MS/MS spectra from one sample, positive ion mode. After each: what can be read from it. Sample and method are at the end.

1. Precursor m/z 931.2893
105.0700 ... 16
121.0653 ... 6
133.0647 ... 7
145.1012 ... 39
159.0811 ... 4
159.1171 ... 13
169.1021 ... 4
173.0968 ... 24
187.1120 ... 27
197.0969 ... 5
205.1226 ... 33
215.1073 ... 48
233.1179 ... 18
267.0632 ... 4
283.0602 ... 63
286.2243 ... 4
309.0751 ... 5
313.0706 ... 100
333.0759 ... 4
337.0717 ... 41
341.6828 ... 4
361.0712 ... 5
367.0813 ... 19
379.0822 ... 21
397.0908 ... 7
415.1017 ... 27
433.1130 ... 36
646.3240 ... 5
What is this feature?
By mass alone: 159.1171 C12H15+, 145.1012 C11H13+, 121.0653 C8H9O+, 105.0700 C8H9+. RT = 3.2 min

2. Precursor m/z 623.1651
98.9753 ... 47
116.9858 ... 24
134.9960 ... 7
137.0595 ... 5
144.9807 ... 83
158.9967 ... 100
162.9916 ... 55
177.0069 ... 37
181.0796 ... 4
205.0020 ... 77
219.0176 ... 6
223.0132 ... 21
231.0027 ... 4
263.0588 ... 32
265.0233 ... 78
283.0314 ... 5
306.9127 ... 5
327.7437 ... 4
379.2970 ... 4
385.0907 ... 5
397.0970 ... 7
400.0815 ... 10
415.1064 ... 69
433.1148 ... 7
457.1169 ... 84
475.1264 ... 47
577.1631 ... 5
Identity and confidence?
Formula candidates: C25H37O14P2+ 0.24. RT = 1.9 min

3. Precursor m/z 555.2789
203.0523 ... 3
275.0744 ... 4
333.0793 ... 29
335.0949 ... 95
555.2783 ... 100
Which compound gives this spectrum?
Likely formula C26H44O11 ([M+Na]+, ion C26H44NaO11+). Confidence 0.87. RT = 3.1 min

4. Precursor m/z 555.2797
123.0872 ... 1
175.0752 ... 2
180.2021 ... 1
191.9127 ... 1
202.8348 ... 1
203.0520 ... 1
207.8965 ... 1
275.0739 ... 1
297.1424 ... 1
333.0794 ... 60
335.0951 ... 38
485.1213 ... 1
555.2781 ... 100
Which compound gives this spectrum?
Likely formula C26H44O11 ([M+Na]+, ion C26H44NaO11+). Confidence 0.86. RT = 3.3 min

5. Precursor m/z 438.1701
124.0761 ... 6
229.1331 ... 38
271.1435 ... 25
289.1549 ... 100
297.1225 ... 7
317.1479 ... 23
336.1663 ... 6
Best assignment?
By mass alone: 124.0761 C7H10NO+. Formula candidates: C20H28N3O6S+ 0.49. RT = 2.3 min

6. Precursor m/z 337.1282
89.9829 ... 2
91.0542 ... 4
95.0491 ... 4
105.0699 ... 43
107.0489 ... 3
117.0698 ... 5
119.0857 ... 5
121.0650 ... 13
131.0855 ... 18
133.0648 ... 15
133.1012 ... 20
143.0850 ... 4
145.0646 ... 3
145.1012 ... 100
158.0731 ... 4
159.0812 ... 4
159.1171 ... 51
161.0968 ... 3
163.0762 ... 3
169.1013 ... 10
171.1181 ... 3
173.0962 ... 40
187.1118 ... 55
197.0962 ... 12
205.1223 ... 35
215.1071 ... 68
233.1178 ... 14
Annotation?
Likely formula C17H20O7 ([M+H]+, ion C17H21O7+). Confidence 0.79. RT = 3.6 min

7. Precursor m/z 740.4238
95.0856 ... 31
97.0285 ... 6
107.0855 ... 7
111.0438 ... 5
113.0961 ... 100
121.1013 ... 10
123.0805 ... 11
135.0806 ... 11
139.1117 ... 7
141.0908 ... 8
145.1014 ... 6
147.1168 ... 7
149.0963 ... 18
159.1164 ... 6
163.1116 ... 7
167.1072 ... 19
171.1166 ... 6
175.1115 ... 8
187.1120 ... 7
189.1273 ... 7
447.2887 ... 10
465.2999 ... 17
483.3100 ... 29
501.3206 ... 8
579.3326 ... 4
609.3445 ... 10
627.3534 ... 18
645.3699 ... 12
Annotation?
[M+NH4]+ of C38H58O13; probably Arvenin II, CC(=O)OC(C)(C)CCC(=O)C(C)(O)C1C(O)CC2(C)C3CC=C4C(CC(OC5OC(CO)C(O)C(O)C5O)C(=O)C4(C)C)C3(C)C(=O)CC12C or a near isomer. Confidence 0.86. RT = 3.5 min.
Structure candidates for C38H58O13 [M+NH4]+, most likely first: Arvenin II, CC(=O)OC(C)(C)CCC(=O)C(C)(O)C1C(O)CC2(C)C3CC=C4C(CC(OC5OC(CO)C(O)C(O)C5O)C(=O)C4(C)C)C3(C)C(=O)CC12C 0.13 | none of these 0.87

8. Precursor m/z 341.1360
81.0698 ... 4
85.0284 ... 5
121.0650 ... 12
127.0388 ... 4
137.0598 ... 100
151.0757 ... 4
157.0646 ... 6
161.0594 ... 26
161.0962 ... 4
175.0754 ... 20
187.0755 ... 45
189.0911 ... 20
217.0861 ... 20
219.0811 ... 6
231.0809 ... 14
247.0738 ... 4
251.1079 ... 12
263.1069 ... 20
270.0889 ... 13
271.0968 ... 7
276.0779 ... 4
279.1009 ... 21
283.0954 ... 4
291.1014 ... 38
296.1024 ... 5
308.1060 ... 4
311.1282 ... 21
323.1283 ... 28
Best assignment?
[M+H-H2O]+ of C20H22O6; best candidate, uncertain: pinoresinol, COc1cc(C2OCC3C(c4ccc(O)c(OC)c4)OCC23)ccc1O. Confidence 0.70. RT = 2.1 min.
Structure candidates for C20H22O6 [M+H-H2O]+, most likely first: pinoresinol, COc1cc(C2OCC3C(c4ccc(O)c(OC)c4)OCC23)ccc1O 0.70 | COc1cc(C2c3cc(O)c(OC)cc3CC3C(O)OCC23)ccc1O 0.08 | COc1cc(C2c3cc(O)c(OC)cc3C(O)C3COCC23)ccc1O 0.07 | none of these 0.15

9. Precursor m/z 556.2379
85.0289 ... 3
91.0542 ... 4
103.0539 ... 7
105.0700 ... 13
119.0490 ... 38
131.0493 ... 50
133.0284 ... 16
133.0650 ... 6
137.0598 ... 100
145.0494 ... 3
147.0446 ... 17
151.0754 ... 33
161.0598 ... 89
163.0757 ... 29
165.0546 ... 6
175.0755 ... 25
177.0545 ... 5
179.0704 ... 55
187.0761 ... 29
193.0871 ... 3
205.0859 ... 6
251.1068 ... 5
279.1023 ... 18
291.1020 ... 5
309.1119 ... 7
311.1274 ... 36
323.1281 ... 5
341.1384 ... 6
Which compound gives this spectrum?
Tentatively COc1cc(C(OC2OC(CO)C(O)C(O)C2O)C(CO)Oc2ccc(C=CCO)cc2OC)ccc1O or a related isomer (C26H34O12, [M+NH4]+). Confidence 0.53. RT = 2.2 min.
Structure candidates for C26H34O12 [M+NH4]+, most likely first: Citrusin A, COc1cc(C=CCO)ccc1OC(CO)C(O)c1ccc(OC2OC(CO)C(O)C(O)C2O)c(OC)c1 0.30 | COc1ccc(C(OC2OC(CO)C(O)C(O)C2O)C(CO)Oc2ccc(C=CCO)cc2OC)cc1O 0.13 | COc1cc(C(OC2OC(CO)C(O)C(O)C2O)C(CO)Oc2ccc(C=CCO)cc2OC)ccc1O 0.11 | COc1cc(C(O)C(CO)Oc2ccc(C=CCOC3OC(CO)C(O)C(O)C3O)cc2OC)ccc1O 0.07 | COc1cc(C(O)C(COC2OC(CO)C(O)C(O)C2O)Oc2ccc(C=CCO)cc2OC)ccc1O 0.07 | none of these 0.32

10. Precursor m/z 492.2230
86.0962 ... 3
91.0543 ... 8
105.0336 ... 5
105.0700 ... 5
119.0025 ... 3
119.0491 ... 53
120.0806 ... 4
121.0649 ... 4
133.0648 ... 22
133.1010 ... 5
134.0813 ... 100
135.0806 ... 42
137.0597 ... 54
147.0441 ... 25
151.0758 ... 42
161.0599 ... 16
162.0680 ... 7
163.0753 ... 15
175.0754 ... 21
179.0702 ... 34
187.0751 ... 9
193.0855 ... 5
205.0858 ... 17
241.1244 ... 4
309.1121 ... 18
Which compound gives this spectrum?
By mass alone: 135.0806 C9H11O+, 134.0813 C5H12NO3+, 133.1010 C10H13+, 91.0543 C7H7+. Formula candidates: C25H34NO9+ 0.72. If right, neutral C25H30O9, [M+NH4]+. RT = 2.2 min

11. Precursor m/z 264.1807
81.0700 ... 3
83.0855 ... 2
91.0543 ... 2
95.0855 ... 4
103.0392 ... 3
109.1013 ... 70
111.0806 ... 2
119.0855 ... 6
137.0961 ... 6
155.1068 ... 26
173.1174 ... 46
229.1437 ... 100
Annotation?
Losses from the precursor: H2O + NH3 to 229.1437, C3H9NO2 to 173.1174. A weak lead: MG 9:1;O, C12H22O5, [M+NH4]+. Confidence 0.57. RT = 2.7 min

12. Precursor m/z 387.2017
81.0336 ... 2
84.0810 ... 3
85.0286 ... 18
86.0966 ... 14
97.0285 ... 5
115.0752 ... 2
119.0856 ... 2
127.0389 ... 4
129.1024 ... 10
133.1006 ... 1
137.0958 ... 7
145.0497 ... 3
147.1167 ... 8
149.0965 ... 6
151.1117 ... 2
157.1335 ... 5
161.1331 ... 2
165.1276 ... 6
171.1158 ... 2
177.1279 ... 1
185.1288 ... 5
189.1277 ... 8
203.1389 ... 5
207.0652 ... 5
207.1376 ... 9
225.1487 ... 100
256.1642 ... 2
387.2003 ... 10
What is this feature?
Losses from the precursor: C6H10O5 to 225.1487. By mass alone: 149.0965 C10H13O+, 147.1167 C11H15+, 129.1024 C6H13N2O+, 86.0966 C5H12N+, 85.0286 C4H5O2+. RT = 2.1 min

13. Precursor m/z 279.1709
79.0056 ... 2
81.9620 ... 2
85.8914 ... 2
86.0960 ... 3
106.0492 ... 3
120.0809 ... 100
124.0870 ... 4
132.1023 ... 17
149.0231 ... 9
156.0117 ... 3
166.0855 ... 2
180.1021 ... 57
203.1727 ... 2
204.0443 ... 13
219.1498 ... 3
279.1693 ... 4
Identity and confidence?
Likely formula C15H22N2O3 ([M+H]+, ion C15H23N2O3+). Confidence 0.83. RT = 2.5 min

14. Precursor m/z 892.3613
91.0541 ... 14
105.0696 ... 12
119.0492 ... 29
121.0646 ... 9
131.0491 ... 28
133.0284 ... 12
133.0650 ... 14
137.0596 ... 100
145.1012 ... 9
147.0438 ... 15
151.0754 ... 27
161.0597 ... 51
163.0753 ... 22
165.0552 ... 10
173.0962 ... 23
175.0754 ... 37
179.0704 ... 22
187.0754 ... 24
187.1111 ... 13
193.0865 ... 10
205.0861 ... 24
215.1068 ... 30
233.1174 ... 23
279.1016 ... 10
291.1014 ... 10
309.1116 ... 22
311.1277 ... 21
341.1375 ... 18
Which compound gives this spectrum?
Best ion formula, uncertain: C43H58NO19+. This scan alone may not settle the call. Confidence 0.79. RT = 3.4 min

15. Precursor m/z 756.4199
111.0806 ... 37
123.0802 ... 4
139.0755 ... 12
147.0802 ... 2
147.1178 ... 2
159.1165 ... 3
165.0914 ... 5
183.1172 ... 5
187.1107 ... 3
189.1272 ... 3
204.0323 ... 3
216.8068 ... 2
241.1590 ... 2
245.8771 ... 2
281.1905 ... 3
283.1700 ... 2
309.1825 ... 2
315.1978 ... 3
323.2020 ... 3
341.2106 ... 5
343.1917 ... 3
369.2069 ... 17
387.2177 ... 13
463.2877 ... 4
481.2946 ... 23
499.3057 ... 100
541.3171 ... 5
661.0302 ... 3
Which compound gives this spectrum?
Likely formula C38H58O14 ([M+NH4]+, ion C38H62NO14+). Confidence 0.79. RT = 3.3 min

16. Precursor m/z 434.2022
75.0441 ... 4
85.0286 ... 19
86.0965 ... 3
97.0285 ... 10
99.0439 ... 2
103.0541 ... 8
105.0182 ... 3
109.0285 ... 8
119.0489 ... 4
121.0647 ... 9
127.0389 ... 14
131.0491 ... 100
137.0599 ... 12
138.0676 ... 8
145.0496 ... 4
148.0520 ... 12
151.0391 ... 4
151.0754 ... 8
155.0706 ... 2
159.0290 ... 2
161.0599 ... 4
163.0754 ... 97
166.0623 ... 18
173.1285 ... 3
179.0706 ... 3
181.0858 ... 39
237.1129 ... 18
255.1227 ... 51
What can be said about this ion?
Tentatively COc1cc(C=CCO)ccc1OC(CO)COC1OC(CO)C(O)C(O)C1O or a related isomer (C19H28O10, [M+NH4]+). Confidence 0.52. RT = 1.9 min.
Structure candidates for C19H28O10 [M+NH4]+, most likely first: COc1cc(C=CCO)ccc1OC(CO)COC1OC(CO)C(O)C(O)C1O 0.28 | COc1cc(C=CCOC(CO)COC2OC(CO)C(O)C(O)C2O)ccc1O 0.13 | none of these 0.59

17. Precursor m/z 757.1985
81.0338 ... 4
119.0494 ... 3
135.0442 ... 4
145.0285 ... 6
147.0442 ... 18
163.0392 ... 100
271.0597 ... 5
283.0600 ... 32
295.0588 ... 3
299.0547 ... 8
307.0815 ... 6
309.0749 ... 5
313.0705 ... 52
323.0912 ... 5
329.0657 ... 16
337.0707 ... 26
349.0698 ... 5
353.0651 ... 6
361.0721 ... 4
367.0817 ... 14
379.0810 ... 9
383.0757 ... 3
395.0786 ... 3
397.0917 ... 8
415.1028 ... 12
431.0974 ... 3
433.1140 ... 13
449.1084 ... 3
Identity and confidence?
Tentatively O=C(C=Cc1ccc(O)c(O)c1)OCC1OC(OC2C(c3c(O)cc4oc(-c5ccc(O)cc5)cc(=O)c4c3O)OC(CO)C(O)C2O)C(O)C(O)C1O or a related isomer (C36H36O18, [M+H]+). Class: Flavonoids. Confidence 0.52. RT = 2.5 min.
Structure candidates for C36H36O18 [M+H]+, most likely first: O=C(C=Cc1ccc(O)c(O)c1)OCC1OC(OC2C(c3c(O)cc4oc(-c5ccc(O)cc5)cc(=O)c4c3O)OC(CO)C(O)C2O)C(O)C(O)C1O 0.23 | Isovitexin 7-O-(6'''-caffeoyl)-glucopyranoside, O=C(C=Cc1ccc(O)c(O)c1)OCC1OC(Oc2cc3oc(-c4ccc(O)cc4)cc(=O)c3c(O)c2C2OC(CO)C(O)C(O)C2O)C(O)C(O)C1O 0.08 | none of these 0.69

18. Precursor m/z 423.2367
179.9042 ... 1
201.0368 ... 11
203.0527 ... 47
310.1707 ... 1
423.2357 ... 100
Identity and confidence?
Likely formula C21H36O7 ([M+Na]+, ion C21H36NaO7+). This scan alone may not settle the call. Confidence 0.83. RT = 3.3 min

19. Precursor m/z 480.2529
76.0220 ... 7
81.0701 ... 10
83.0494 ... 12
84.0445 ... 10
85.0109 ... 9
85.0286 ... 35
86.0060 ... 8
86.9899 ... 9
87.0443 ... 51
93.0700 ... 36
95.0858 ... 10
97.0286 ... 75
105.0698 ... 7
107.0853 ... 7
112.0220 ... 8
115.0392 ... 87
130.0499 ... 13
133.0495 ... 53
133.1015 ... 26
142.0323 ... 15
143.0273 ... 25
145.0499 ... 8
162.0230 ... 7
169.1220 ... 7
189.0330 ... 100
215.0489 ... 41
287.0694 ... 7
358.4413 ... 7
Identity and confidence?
By mass alone: 115.0392 C5H7O3+, 97.0286 C5H5O2+, 93.0700 C7H9+, 87.0443 C4H7O2+, 85.0286 C4H5O2+. Formula candidates: C24H38N3O5S+ 0.17. RT = 2.7 min

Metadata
Organism or sample type: Cucumis melo
Acquired on: Q Exactive
Material: stem 5
Treatment: uninoculated control
Project: bacterized plants
Tags: Bacterized plants
